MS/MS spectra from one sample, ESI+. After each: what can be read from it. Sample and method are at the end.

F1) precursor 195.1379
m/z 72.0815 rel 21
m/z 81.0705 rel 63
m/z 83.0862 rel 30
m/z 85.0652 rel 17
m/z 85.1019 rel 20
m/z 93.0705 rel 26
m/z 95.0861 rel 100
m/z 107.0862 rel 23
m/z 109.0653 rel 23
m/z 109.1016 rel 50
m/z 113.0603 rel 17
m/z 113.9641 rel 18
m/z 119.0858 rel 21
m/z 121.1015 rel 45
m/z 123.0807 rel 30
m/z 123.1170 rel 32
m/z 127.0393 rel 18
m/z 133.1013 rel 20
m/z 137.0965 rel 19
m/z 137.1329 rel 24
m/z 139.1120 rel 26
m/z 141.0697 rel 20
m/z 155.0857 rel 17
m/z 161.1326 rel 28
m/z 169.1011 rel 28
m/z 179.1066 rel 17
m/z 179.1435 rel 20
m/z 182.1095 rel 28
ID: Low-mass fragments fit 161.1326 C12H17+, 139.1120 C9H15O+, 137.1329 C10H17+, 137.0965 C9H13O+, 133.1013 C10H13+, 123.1170 C9H15+, 123.0807 C8H11O+, 121.1015 C9H13+, 119.0858 C9H11+, 113.0603 C6H9O2+, 109.1016 C8H13+, 109.0653 C7H9O+, 107.0862 C8H11+, 95.0861 C7H11+, 93.0705 C7H9+, 85.1019 C6H13+, 85.0652 C5H9O+, 83.0862 C6H11+, 81.0705 C6H9+, 72.0815 C4H10N+. Retention time: 12.5 min.

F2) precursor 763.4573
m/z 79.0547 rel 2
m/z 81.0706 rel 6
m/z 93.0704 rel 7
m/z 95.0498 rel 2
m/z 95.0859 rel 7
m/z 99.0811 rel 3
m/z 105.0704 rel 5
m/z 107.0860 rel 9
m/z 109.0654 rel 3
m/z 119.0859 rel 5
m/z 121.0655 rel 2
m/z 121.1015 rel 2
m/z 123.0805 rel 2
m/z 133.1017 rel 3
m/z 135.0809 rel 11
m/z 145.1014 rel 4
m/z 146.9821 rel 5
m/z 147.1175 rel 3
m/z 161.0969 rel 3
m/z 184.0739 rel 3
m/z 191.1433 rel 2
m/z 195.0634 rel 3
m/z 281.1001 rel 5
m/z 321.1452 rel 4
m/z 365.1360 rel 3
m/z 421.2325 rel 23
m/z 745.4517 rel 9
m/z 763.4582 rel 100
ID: Low-mass fragments fit 147.1175 C11H15+, 145.1014 C11H13+, 135.0809 C9H11O+, 133.1017 C10H13+, 123.0805 C8H11O+, 121.1015 C9H13+, 121.0655 C8H9O+, 119.0859 C9H11+, 109.0654 C7H9O+, 107.0860 C8H11+, 105.0704 C8H9+, 99.0811 C6H11O+, 95.0859 C7H11+, 95.0498 C6H7O+, 93.0704 C7H9+, 81.0706 C6H9+, 79.0547 C6H7+. Retention time: 12.4 min.

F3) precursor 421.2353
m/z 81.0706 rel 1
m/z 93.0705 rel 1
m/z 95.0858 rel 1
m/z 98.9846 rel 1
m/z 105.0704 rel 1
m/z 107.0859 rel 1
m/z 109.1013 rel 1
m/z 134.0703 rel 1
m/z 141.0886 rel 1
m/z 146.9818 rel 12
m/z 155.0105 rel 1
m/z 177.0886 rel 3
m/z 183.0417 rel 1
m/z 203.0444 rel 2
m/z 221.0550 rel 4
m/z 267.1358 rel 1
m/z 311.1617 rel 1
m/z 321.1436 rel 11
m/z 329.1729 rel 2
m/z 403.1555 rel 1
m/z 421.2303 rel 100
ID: Low-mass fragments fit 109.1013 C8H13+, 105.0704 C8H9+, 95.0858 C7H11+. Retention time: 12.4 min.

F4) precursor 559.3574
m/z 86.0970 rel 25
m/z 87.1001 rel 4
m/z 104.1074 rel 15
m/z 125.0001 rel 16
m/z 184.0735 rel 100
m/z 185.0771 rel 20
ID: Tentatively the lipid LPC 21:4 (C29H52NO7P, [M+H]+). The selected precursor is its M+1 isotope peak. Estimated probability 0.74. Retention time: 12.6 min.

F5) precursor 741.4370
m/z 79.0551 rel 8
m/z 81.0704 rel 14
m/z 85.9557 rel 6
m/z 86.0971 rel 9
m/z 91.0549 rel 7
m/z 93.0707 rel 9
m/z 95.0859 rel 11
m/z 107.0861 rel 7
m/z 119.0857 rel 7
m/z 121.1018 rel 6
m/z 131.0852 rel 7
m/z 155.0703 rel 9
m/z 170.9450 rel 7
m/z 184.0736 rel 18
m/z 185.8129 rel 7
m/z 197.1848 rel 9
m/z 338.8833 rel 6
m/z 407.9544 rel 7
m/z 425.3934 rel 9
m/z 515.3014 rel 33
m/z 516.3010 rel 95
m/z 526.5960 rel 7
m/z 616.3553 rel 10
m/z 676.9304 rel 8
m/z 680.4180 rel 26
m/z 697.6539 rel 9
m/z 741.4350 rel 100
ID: Low-mass fragments fit 155.0703 C8H11O3+, 121.1018 C9H13+, 119.0857 C9H11+, 107.0861 C8H11+, 95.0859 C7H11+, 91.0549 C7H7+, 86.0971 C5H12N+, 81.0704 C6H9+. Retention time: 12.5 min.

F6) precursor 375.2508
m/z 79.0547 rel 20 annotation C6H7+
m/z 81.0705 rel 55 annotation C6H9+
m/z 83.0862 rel 26 annotation C6H11+
m/z 85.0654 rel 14 annotation C5H9O+
m/z 93.0702 rel 29 annotation C7H9+
m/z 95.0860 rel 67 annotation C7H11+
m/z 105.0704 rel 33 annotation C8H9+
m/z 107.0859 rel 34 annotation C8H11+
m/z 109.0652 rel 14 annotation C7H9O+
m/z 109.1016 rel 41 annotation C8H13+
m/z 119.0494 rel 19 annotation C8H7O+
m/z 119.0859 rel 21 annotation C9H11+
m/z 121.1014 rel 24 annotation C9H13+
m/z 123.0808 rel 22 annotation C8H11O+
m/z 123.1171 rel 24 annotation C9H15+
m/z 133.1011 rel 20 annotation C10H13+
m/z 135.1163 rel 16 annotation C10H15+
m/z 145.1011 rel 13 annotation C11H13+
m/z 149.1329 rel 17 annotation C11H17+
m/z 157.1008 rel 18 annotation C12H13+
m/z 159.1170 rel 15 annotation C12H15+
m/z 218.1176 rel 15
m/z 219.1213 rel 30
m/z 289.2495 rel 100
m/z 315.2661 rel 16
m/z 317.2074 rel 21
m/z 319.2242 rel 26 annotation C18H32NaO3+ loss of C3H4O
m/z 359.2563 rel 82
ID: Ion formula probably C21H36NaO4+. Estimated probability 0.63. Retention time: 12.3 min.

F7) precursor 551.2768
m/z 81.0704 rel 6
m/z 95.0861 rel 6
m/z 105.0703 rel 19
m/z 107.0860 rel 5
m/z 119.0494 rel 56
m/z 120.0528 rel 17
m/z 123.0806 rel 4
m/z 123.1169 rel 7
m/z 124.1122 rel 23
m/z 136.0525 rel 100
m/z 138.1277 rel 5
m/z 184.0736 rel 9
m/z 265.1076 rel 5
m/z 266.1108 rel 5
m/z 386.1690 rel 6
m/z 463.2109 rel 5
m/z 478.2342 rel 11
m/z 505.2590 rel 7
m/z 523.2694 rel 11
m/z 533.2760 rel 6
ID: Low-mass fragments fit 138.1277 C9H16N+, 124.1122 C8H14N+, 123.1169 C9H15+, 107.0860 C8H11+, 105.0703 C8H9+, 95.0861 C7H11+, 81.0704 C6H9+. Retention time: 12.3 min.

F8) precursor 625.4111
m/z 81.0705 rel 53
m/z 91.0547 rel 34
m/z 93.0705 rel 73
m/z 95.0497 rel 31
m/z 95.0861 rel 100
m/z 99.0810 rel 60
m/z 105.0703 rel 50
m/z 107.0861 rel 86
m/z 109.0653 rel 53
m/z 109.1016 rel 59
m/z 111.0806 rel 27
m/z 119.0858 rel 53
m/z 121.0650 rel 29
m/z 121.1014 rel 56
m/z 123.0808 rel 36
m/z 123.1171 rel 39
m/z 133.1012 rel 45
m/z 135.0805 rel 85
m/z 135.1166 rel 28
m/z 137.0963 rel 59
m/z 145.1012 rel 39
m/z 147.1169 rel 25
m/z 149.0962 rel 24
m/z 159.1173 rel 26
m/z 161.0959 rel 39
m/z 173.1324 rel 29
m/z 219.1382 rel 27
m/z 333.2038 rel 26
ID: Low-mass fragments fit 173.1324 C13H17+, 159.1173 C12H15+, 149.0962 C10H13O+, 147.1169 C11H15+, 145.1012 C11H13+, 137.0963 C9H13O+, 135.0805 C9H11O+, 133.1012 C10H13+, 123.1171 C9H15+, 123.0808 C8H11O+, 121.1014 C9H13+, 121.0650 C8H9O+, 119.0858 C9H11+, 111.0806 C7H11O+, 109.1016 C8H13+, 109.0653 C7H9O+, 107.0861 C8H11+, 105.0703 C8H9+, 99.0810 C6H11O+, 95.0861 C7H11+, 95.0497 C6H7O+, 93.0705 C7H9+, 91.0547 C7H7+, 81.0705 C6H9+. Often a marker: 91.0547 (benzyl or tropylium); isomers are possible. Tentative formulas, best first: C38H57O7+ (96% of fragment height). Retention time: 12.5 min.

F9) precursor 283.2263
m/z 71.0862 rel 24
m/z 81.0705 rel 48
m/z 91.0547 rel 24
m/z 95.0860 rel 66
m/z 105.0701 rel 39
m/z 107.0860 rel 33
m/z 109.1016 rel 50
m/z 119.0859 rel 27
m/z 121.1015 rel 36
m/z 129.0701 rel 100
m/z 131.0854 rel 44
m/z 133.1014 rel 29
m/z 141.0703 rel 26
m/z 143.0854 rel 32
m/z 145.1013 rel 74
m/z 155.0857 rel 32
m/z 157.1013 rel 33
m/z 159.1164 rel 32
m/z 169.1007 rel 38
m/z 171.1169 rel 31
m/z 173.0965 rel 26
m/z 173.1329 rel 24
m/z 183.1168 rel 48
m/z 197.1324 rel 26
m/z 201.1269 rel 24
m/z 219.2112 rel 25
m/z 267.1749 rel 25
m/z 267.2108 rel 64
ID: Neutral losses: CH2O2 + H2O to 219.2112. Tentative formulas, best first: C17H31O3+ (71% of fragment height). If C17H31O3+: assigned ions: 219.2112 C16H27+, 145.1013 C11H13+, 143.0854 C11H11+, 133.1014 C10H13+, 131.0854 C10H11+, 129.0701 C10H9+, 121.1015 C9H13+, 119.0859 C9H11+, 109.1016 C8H13+, 107.0860 C8H11+, 105.0701 C8H9+, 95.0860 C7H11+, 91.0547 C7H7+, 81.0705 C6H9+, 71.0862 C5H11+. Retention time: 12.4 min.

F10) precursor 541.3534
m/z 79.0549 rel 35 annotation C6H7+
m/z 81.0705 rel 71 annotation C6H9+
m/z 83.0498 rel 56 annotation C5H7O+
m/z 83.0860 rel 31 annotation C6H11+
m/z 91.0548 rel 36 annotation C7H7+
m/z 93.0704 rel 74 annotation C7H9+
m/z 95.0496 rel 31 annotation C6H7O+
m/z 95.0861 rel 80 annotation C7H11+
m/z 105.0702 rel 53 annotation C8H9+
m/z 107.0860 rel 100 annotation C8H11+
m/z 109.0651 rel 38 annotation C7H9O+
m/z 109.1014 rel 59 annotation C8H13+
m/z 119.0860 rel 49 annotation C9H11+
m/z 121.0647 rel 33 annotation C8H9O+
m/z 121.1016 rel 48 annotation C9H13+
m/z 123.0807 rel 47 annotation C8H11O+
m/z 123.1174 rel 26 annotation C9H15+
m/z 131.0856 rel 30 annotation C10H11+
m/z 133.1014 rel 38 annotation C10H13+
m/z 135.0804 rel 33 annotation C9H11O+
m/z 135.1171 rel 39 annotation C10H15+
m/z 137.0964 rel 49 annotation C9H13O+
m/z 145.1015 rel 28 annotation C11H13+
m/z 147.1171 rel 31 annotation C11H15+
m/z 159.1171 rel 29 annotation C12H15+
m/z 161.0962 rel 46 annotation C11H13O+
m/z 173.1327 rel 29 annotation C13H17+
m/z 337.2652 rel 47
ID: Ion C33H49O6+, likely [M+H]+ of C33H48O6; structure open. Estimated probability 0.72. Retention time: 12.6 min.
Ranked candidates for C33H48O6 [M+H]+: Leptomycin, CCC(C=CC1OC(=O)C=CC1C)=CC(C)CC=CC(C)=CC(C)C(=O)C(C)C(O)C(C)CC(C)=CC(=O)O, p=0.19; not listed, p=0.81

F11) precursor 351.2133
m/z 79.0548 rel 39 annotation C6H7+
m/z 81.0705 rel 77 annotation C6H9+
m/z 83.0861 rel 36 annotation C6H11+
m/z 91.0547 rel 46 annotation C7H7+
m/z 93.0704 rel 72 annotation C7H9+
m/z 95.0860 rel 100 annotation C7H11+
m/z 97.1016 rel 30 annotation C7H13+
m/z 105.0701 rel 47 annotation C8H9+
m/z 107.0859 rel 54 annotation C8H11+
m/z 109.1015 rel 81 annotation C8H13+
m/z 119.0857 rel 52 annotation C9H11+
m/z 121.1013 rel 60 annotation C9H13+
m/z 123.1173 rel 30 annotation C9H15+
m/z 131.0855 rel 24 annotation C10H11+
m/z 133.1010 rel 45 annotation C10H13+
m/z 135.1170 rel 43 annotation C10H15+
m/z 145.1009 rel 22 annotation C11H13+
m/z 147.1166 rel 35 annotation C11H15+
m/z 149.1326 rel 39 annotation C11H17+
m/z 159.1166 rel 22 annotation C12H15+
m/z 161.1326 rel 61 annotation C12H17+
m/z 163.1480 rel 22 annotation C12H19+
m/z 171.1167 rel 22 annotation C13H15+
m/z 175.1481 rel 41 annotation C13H19+
m/z 235.1680 rel 23 annotation C13H24NaO2+
m/z 241.1950 rel 45
m/z 259.2059 rel 66 annotation C18H27O+ loss of H5NaO4
m/z 333.2778 rel 25
ID: Ion formula probably C18H32NaO5+. Estimated probability 0.58. Retention time: 12.5 min.

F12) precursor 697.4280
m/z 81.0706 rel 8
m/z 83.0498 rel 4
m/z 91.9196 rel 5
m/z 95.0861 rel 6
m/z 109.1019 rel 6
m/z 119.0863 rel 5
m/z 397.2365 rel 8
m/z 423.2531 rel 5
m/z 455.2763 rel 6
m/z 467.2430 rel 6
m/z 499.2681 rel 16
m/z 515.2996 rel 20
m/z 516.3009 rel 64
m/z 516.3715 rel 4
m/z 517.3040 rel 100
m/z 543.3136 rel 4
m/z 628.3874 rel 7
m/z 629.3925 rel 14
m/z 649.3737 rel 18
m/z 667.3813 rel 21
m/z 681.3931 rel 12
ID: Low-mass fragments fit 119.0863 C9H11+, 109.1019 C8H13+, 95.0861 C7H11+. Retention time: 12.5 min.

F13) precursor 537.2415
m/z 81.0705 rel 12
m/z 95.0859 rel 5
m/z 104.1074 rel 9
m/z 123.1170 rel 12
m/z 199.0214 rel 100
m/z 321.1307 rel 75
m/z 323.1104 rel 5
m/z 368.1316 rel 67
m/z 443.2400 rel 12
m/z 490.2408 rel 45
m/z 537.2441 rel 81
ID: Low-mass fragments fit 123.1170 C9H15+, 104.1074 C5H14NO+, 95.0859 C7H11+, 81.0705 C6H9+. Tentative formulas, best first: C30H37N2O5S+ (93% of fragment height). Retention time: 12.5 min.

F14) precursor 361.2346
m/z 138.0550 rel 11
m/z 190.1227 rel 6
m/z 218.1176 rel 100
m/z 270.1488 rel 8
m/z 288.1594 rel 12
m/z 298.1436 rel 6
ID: Low-mass fragments fit 138.0550 C7H8NO2+. Retention time: 12.5 min.

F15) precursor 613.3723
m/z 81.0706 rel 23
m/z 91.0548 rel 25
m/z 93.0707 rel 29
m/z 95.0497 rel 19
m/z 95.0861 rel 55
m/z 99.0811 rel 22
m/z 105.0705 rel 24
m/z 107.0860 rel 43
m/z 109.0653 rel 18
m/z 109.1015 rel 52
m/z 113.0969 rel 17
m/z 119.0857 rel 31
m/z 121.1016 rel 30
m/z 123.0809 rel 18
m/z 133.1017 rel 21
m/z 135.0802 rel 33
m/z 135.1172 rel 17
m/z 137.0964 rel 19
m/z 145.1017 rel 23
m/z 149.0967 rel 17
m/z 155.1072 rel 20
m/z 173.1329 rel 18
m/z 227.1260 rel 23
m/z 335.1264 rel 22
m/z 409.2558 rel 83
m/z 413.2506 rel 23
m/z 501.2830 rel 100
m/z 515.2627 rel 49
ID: Low-mass fragments fit 173.1329 C13H17+, 155.1072 C9H15O2+, 149.0967 C10H13O+, 145.1017 C11H13+, 137.0964 C9H13O+, 135.1172 C10H15+, 133.1017 C10H13+, 123.0809 C8H11O+, 121.1016 C9H13+, 119.0857 C9H11+, 113.0969 C7H13O+, 109.1015 C8H13+, 109.0653 C7H9O+, 107.0860 C8H11+, 105.0705 C8H9+, 99.0811 C6H11O+, 95.0861 C7H11+, 95.0497 C6H7O+, 91.0548 C7H7+. Often a marker: 91.0548 (benzyl or tropylium); isomers are possible. Retention time: 12.6 min.

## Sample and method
Organisms in the study include: Fungi, Bacteria, Eukaryota
Preparation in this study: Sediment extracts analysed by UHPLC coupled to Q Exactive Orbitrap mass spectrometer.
Sample metadata: material: ocean sediment; method: UHPLC Q Exactive Orbitrap
Title: Ocean Sediments
